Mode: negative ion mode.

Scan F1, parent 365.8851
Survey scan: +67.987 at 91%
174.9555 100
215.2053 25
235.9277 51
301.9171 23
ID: Likely inorganic or metal-containing ion. Confidence 0.80. Retention time: 4.7 min. CE 25.

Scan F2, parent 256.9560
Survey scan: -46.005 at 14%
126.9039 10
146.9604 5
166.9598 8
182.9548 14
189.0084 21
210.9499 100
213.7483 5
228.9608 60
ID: Likely inorganic or metal-containing ion. Confidence 0.80. Retention time: 4.7 min. CE 25.

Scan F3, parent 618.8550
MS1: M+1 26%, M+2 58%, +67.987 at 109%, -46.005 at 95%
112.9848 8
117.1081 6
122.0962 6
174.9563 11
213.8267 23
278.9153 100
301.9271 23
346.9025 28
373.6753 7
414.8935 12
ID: Likely inorganic or metal-containing ion. Confidence 0.80. Retention time: 4.7 min. CE 25.

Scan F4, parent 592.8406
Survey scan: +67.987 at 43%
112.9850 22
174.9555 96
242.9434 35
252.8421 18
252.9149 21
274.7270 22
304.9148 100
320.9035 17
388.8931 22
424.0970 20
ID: Likely inorganic or metal-containing ion. Confidence 0.80. Retention time: 4.7 min. CE 25.

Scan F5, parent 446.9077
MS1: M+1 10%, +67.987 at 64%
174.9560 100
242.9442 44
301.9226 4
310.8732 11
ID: Likely inorganic or metal-containing ion. Confidence 0.80. Retention time: 4.7 min. CE 25.

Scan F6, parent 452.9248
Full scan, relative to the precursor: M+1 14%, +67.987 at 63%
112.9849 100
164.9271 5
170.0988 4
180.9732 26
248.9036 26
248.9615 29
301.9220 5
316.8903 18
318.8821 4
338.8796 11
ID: Likely inorganic or metal-containing ion. Confidence 0.80. Retention time: 4.7 min. CE 25.

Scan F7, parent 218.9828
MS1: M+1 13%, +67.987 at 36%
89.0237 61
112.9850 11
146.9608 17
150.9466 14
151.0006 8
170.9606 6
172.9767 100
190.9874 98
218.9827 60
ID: Likely inorganic or metal-containing ion. Confidence 0.80. Retention time: 4.7 min. CE 25.

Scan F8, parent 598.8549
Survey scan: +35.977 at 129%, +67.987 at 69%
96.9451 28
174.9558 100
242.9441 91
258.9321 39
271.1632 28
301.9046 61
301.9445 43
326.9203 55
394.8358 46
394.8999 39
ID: Likely inorganic or metal-containing ion. Confidence 0.80. Retention time: 4.7 min. CE 25.

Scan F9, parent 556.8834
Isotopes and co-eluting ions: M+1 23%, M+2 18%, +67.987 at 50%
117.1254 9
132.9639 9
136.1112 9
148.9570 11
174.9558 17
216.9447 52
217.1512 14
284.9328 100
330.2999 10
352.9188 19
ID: Likely inorganic or metal-containing ion. Confidence 0.80. Retention time: 4.7 min. CE 25.

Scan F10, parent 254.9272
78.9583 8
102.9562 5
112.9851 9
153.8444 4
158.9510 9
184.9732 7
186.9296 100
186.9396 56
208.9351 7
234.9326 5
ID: Likely inorganic or metal-containing ion. Confidence 0.80. The spectrum may be mixed. Retention time: 4.7 min. CE 25.

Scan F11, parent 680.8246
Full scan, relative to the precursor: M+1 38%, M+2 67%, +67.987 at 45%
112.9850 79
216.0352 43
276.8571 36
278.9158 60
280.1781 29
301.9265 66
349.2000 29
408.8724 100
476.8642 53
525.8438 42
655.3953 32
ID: Likely inorganic or metal-containing ion. Confidence 0.65. Retention time: 4.7 min. CE 25.

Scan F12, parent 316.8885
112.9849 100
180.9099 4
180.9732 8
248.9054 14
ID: Likely inorganic or metal-containing ion. Confidence 0.80. The spectrum may be mixed. Retention time: 4.7 min. CE 25.

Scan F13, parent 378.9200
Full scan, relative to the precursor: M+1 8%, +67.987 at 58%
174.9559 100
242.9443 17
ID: Likely inorganic or metal-containing ion. Confidence 0.80. Retention time: 4.7 min. CE 25.

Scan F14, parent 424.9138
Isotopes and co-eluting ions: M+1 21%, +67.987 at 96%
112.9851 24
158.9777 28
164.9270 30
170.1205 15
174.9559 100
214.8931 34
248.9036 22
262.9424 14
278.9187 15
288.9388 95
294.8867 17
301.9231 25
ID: Likely inorganic or metal-containing ion. Confidence 0.80. Retention time: 4.7 min. CE 25.

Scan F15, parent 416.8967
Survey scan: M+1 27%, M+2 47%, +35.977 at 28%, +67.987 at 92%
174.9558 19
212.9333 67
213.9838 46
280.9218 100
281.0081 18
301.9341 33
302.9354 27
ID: Likely inorganic or metal-containing ion. Confidence 0.80. Retention time: 4.7 min. CE 25.

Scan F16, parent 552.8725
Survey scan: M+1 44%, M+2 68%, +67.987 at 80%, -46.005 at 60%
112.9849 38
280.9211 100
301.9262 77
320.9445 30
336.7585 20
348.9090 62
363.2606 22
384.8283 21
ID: Likely inorganic or metal-containing ion. Confidence 0.65. Retention time: 4.7 min. CE 25.

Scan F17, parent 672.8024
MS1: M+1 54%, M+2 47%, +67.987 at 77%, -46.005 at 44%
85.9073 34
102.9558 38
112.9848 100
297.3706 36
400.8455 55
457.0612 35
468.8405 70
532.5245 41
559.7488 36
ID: Likely inorganic or metal-containing ion. Confidence 0.65. Retention time: 4.7 min. CE 25.

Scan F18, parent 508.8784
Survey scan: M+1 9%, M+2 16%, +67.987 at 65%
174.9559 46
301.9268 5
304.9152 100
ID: Likely inorganic or metal-containing ion. This scan alone may not settle the call. Confidence 0.78. Retention time: 4.8 min. CE 25.

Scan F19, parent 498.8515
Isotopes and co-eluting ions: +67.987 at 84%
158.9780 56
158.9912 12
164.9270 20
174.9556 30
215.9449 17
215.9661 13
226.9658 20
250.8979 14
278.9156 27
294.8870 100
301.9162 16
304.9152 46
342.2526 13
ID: Likely inorganic or metal-containing ion. Confidence 0.80. Retention time: 4.8 min. CE 25.

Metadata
Sample origin: Homo sapiens
Acquired on: ABI Sciex 6600 TripleTOF
Preparation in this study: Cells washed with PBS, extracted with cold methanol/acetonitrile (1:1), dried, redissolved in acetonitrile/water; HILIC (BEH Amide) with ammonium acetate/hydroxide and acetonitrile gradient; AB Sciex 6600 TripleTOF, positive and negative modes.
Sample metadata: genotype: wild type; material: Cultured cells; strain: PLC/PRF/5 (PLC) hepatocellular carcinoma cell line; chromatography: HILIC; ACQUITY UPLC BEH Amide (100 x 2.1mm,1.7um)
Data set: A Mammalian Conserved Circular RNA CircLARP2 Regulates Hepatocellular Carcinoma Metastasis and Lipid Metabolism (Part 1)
